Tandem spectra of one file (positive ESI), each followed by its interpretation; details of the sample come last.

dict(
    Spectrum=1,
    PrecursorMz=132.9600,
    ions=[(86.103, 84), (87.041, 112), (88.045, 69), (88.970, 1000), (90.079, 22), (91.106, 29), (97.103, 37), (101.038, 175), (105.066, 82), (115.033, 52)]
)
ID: Likely inorganic or metal-containing ion. A better scan would help confirm this. (p = 0.78). RT = 30 s

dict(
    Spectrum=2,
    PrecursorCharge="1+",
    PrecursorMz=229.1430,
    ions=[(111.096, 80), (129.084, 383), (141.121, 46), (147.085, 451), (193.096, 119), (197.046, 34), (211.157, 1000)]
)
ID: Ion formula probably C12H21O4+. A better scan would help confirm this. Some main peaks are unassigned, so the spectrum may be mixed. RT = 30 s

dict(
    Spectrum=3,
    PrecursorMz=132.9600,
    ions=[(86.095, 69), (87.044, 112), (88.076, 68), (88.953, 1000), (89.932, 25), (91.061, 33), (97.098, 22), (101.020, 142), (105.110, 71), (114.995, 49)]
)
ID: Likely inorganic or metal-containing ion. A better scan would help confirm this. (p = 0.78). RT = 31 s

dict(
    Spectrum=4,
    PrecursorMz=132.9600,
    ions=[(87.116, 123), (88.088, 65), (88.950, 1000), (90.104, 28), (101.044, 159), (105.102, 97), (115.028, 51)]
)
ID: Likely inorganic or metal-containing ion. A better scan would help confirm this. (p = 0.78). RT = 32 s

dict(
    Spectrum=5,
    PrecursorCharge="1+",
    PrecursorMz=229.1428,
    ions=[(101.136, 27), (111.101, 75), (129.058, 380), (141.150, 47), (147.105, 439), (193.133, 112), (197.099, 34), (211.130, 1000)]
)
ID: Ion formula probably C12H21O4+. A better scan would help confirm this. RT = 32 s

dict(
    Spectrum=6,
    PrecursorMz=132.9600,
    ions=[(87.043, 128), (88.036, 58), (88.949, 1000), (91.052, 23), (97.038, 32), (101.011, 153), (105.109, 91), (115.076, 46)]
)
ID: Likely inorganic or metal-containing ion. A better scan would help confirm this. (p = 0.78). RT = 33 s

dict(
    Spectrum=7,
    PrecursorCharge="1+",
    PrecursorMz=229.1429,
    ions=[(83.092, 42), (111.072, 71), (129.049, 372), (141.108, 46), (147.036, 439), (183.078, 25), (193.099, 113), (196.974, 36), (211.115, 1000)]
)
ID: Ion formula probably C12H21O4+. A better scan would help confirm this. Some main peaks are unassigned, so the spectrum may be mixed. RT = 33 s

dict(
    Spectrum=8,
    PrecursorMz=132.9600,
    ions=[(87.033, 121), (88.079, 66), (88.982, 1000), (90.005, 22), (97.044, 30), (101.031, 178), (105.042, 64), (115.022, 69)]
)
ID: Likely inorganic or metal-containing ion. A better scan would help confirm this. (p = 0.78). RT = 34 s

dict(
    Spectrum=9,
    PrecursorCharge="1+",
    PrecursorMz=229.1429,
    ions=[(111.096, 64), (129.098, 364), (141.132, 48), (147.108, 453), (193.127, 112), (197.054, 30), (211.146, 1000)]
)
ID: Ion formula probably C12H21O4+. A better scan would help confirm this. Some main peaks are unassigned, so the spectrum may be mixed. RT = 34 s

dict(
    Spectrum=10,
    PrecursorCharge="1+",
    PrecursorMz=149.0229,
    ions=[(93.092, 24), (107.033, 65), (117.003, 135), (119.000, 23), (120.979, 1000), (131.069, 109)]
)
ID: Ion formula probably C8H5O3+. A better scan would help confirm this. Some main peaks are unassigned, so the spectrum may be mixed. RT = 35 s

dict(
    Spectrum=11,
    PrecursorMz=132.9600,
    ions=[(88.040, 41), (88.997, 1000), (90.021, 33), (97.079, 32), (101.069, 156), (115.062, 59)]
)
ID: Likely inorganic or metal-containing ion. A better scan would help confirm this. (p = 0.78). RT = 35 s

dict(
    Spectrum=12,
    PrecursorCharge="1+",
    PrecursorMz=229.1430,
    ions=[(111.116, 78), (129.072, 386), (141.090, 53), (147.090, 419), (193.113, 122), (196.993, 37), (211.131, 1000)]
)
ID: Ion formula probably C12H21O4+. A better scan would help confirm this. (p = 0.81). RT = 35 s.
Peak formulas, by exact mass: m/z 111.116 C8H15+; m/z 141.090 C8H13O2+ loss of C4H8O2; m/z 211.131 C12H19O3+ loss of H2O

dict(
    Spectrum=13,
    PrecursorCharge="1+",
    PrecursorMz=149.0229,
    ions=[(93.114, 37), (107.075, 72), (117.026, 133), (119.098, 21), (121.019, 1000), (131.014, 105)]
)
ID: Ion formula probably C8H5O3+. A better scan would help confirm this. Some main peaks are unassigned, so the spectrum may be mixed. RT = 36 s

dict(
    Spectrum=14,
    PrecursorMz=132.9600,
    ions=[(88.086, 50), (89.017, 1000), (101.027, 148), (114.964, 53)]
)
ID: Likely inorganic or metal-containing ion. A better scan would help confirm this. (p = 0.78). RT = 36 s

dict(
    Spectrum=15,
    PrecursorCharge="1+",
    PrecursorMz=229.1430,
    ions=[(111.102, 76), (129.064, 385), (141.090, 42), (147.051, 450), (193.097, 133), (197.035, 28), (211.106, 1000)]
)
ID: Ion formula probably C12H21O4+. A better scan would help confirm this. Some main peaks are unassigned, so the spectrum may be mixed. RT = 36 s

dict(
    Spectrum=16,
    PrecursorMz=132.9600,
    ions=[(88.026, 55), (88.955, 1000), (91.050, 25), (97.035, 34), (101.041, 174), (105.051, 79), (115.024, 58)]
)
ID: Likely inorganic or metal-containing ion. A better scan would help confirm this. (p = 0.78). RT = 37 s

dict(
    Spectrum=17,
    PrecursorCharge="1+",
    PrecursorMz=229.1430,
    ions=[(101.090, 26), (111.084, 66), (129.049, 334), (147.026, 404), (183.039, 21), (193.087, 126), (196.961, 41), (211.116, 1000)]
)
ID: Ion formula probably C12H21O4+. A better scan would help confirm this. Some main peaks are unassigned, so the spectrum may be mixed. RT = 38 s

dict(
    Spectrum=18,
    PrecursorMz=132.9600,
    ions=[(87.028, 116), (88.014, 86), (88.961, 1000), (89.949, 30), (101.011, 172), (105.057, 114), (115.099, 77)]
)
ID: Likely inorganic or metal-containing ion. A better scan would help confirm this. (p = 0.78). RT = 39 s

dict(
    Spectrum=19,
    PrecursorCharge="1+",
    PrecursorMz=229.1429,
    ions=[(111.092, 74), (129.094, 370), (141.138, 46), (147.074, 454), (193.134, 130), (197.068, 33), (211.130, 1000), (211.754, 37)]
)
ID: Ion formula probably C12H21O4+. A better scan would help confirm this. RT = 39 s

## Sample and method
Source: Homo sapiens
MS platform: LTQ Orbitrap Velos (Thermo Scientific)
Material: maternal plasma
Data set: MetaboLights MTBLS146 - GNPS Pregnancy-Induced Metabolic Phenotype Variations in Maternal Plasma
